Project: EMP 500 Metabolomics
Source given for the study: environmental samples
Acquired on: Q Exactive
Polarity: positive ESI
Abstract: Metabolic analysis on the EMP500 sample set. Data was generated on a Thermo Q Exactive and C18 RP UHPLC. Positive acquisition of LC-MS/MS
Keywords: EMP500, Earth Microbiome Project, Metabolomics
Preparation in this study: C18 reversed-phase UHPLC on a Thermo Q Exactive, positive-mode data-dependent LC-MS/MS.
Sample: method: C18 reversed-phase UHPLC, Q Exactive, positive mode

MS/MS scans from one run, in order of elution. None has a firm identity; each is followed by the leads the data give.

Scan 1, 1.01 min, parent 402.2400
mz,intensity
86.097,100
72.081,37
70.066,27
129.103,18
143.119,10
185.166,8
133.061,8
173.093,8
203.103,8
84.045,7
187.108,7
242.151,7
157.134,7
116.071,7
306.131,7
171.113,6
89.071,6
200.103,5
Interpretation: By mass alone: 157.134 C8H17N2O+, 143.119 C7H15N2O+, 129.103 C6H13N2O+, 116.071 C5H10NO2+, 89.071 C3H9N2O+, 86.097 C5H12N+, 84.045 C4H6NO+, 72.081 C4H10N+, 70.066 C4H8N+.

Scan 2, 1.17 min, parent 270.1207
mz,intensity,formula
255.098,100,C12H14N3NaO2+•
224.933,31,
239.104,28,C12H14N3NaO+•
84.960,20,
221.092,20,
86.097,14,C5H12N+
191.082,13,C10H11N2O2+ (loss of C3H6NNa)
72.081,7,C4H10N+
132.045,6,C8H6NO+
70.066,6,C4H8N+
193.098,6,
163.087,5,C9H11N2O+
209.093,4,
206.921,4,
122.060,4,C7H8NO+
178.073,4,
224.883,4,
225.124,4,
Interpretation: Best ion formula, uncertain: C13H17N3NaO2+. Another ion of the same compound would help confirm this.

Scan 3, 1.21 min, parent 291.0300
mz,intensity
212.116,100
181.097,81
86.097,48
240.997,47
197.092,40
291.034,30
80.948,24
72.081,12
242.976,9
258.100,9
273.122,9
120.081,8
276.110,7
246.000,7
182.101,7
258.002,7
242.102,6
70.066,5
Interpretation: By mass alone: 86.097 C5H12N+, 72.081 C4H10N+, 70.066 C4H8N+.

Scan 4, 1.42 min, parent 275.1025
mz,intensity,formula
275.102,100,C14H15N2O4+ (precursor)
86.097,50,
242.069,44,C13H10N2O3+•
260.079,38,C13H12N2O4+•
72.081,14,C4H10N+
201.042,13,C11H7NO3+•
227.045,13,C12H7N2O3+ (loss of C2H8O)
216.053,11,C11H8N2O3+•
229.061,11,C12H9N2O3+ (loss of C2H6O)
120.081,11,C8H10N+
216.029,10,C11H6NO4+ (loss of C3H9N)
70.065,8,C4H8N+
175.119,6,
261.082,3,
136.076,3,C8H10NO+
242.046,3,
74.060,3,C3H8NO+
100.076,2,C5H10NO+
Interpretation: The ion is C14H15N2O4+. This scan alone may not settle the call.

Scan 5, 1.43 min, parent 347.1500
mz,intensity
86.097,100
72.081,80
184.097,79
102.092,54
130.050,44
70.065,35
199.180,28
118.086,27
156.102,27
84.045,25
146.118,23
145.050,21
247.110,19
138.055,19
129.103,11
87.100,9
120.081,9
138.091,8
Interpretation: By mass alone: 130.050 C5H8NO3+, 129.103 C6H13N2O+, 120.081 C8H10N+, 118.086 C5H12NO2+, 86.097 C5H12N+, 84.045 C4H6NO+, 72.081 C4H10N+, 70.065 C4H8N+.

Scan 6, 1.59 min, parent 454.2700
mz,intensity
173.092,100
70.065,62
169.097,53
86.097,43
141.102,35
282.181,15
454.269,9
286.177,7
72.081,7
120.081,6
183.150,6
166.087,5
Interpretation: By mass alone: 120.081 C8H10N+, 86.097 C5H12N+, 72.081 C4H10N+, 70.065 C4H8N+. Formula candidates: C26H36N3O4+, score 0.26.

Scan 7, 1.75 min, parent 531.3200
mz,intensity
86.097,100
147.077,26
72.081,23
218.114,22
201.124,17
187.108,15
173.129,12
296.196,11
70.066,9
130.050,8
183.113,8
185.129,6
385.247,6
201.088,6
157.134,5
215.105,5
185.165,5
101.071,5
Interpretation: By mass alone: 147.077 C5H11N2O3+, 130.050 C5H8NO3+, 86.097 C5H12N+, 72.081 C4H10N+, 70.066 C4H8N+.

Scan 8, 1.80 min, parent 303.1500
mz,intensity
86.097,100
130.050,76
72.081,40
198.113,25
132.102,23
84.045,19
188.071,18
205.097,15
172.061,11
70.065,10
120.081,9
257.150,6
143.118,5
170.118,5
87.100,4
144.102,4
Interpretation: By mass alone: 130.050 C5H8NO3+, 120.081 C8H10N+, 86.097 C5H12N+, 84.045 C4H6NO+, 72.081 C4H10N+, 70.065 C4H8N+.

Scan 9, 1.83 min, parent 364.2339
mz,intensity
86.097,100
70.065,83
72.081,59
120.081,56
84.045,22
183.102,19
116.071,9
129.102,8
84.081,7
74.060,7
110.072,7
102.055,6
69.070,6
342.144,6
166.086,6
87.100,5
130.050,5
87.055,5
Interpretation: By mass alone: 120.081 C8H10N+, 116.071 C5H10NO2+, 102.055 C4H8NO2+, 86.097 C5H12N+, 84.081 C5H10N+, 84.045 C4H6NO+, 74.060 C3H8NO+, 72.081 C4H10N+, 70.065 C4H8N+, 69.070 C5H9+. Formula candidates: C17H34NO7+, score 0.28.

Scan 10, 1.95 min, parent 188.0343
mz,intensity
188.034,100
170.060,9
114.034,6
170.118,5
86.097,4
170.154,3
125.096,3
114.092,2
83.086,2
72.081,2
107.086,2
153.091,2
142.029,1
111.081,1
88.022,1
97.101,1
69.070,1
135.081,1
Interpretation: Neutral losses: CH2O2 to 142.029, C2H2O3 to 114.034.

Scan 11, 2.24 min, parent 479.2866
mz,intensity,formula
86.097,100,C5H12N+
120.081,67,C8H10N+
72.081,45,C4H10N+
136.076,30,C8H10NO+
74.060,29,C3H8NO+
219.150,27,C13H19N2O+
267.133,26,C13H19N2O4+
233.148,21,C10H21N2O4+
185.165,18,C10H21N2O+
70.065,17,C4H8N+
166.087,13,C9H12NO2+
132.102,11,C6H14NO2+
213.160,10,C11H21N2O2+
247.144,10,C14H19N2O2+
235.108,9,C12H15N2O3+
215.139,9,C10H19N2O3+
187.144,8,C9H19N2O2+
157.134,7,C8H17N2O+
Interpretation: C24H39N4O6+; most likely C24H38N4O6 as [M+H]+. No structure assigned.

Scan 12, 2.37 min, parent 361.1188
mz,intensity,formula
273.123,100,
301.119,47,
283.108,41,
255.113,40,
361.123,28,C16H22N2NaO4S+ (precursor)
315.107,20,
333.145,20,
227.118,17,
86.097,15,C5H12N+
343.130,12,
178.087,10,C10H12NO2+
274.126,8,
200.094,8,
120.081,7,C8H10N+
199.123,6,C13H15N2+
213.102,6,
241.097,5,
185.108,5,
Interpretation: Best ion formula, uncertain: C16H22N2NaO4S+. Another ion of the same compound would help confirm this.

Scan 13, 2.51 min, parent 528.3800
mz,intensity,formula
86.097,100,C5H12N+
213.160,29,C11H21N2O2+
185.165,22,C10H21N2O+
185.129,21,C9H17N2O2+
227.176,19,C12H23N2O2+
199.181,18,C11H23N2O+
284.197,17,C14H26N3O3+
72.081,17,C4H10N+
157.134,13,C8H17N2O+
171.113,10,C8H15N2O2+
143.118,8,C7H15N2O+
326.243,6,C17H32N3O3+
70.066,5,C4H8N+
203.139,5,C9H19N2O3+
298.214,5,C15H28N3O3+
369.288,5,C19H37N4O3+
397.281,5,C20H37N4O4+
89.060,4,
Interpretation: [M+H]+ of C26H49N5O6; a weak lead is CC(C)CC(N)C(=O)NC(C(=O)NC(C)C(=O)NC(CC(C)C)C(=O)NC(CC(C)C)C(=O)O)C(C)C or something close to it.

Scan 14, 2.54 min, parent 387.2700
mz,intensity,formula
205.132,100,C10H18N2NaO+
86.097,98,C5H12N+
154.123,73,C9H16NO+
171.149,71,C9H19N2O+
325.249,45,C19H32N3Na+•
70.066,33,C4H8N+
72.081,27,C4H10N+
132.103,22,C6H14NO2+
120.081,22,C8H10N+
172.134,20,C9H18NO2+
274.086,18,
89.060,11,
149.097,10,C10H13O+
69.070,9,C5H9+
107.086,9,C8H11+
95.086,8,C7H11+
343.145,8,
147.118,7,C11H15+
Interpretation: Best ion formula, uncertain: C20H36N4NaO2+. This scan alone may not settle the call.

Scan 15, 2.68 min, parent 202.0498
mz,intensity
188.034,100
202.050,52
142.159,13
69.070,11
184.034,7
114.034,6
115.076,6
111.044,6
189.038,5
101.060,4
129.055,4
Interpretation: Formula candidates: C11H8NO3+, score 0.62. Top candidate: [M+H]+ of C11H7NO3.
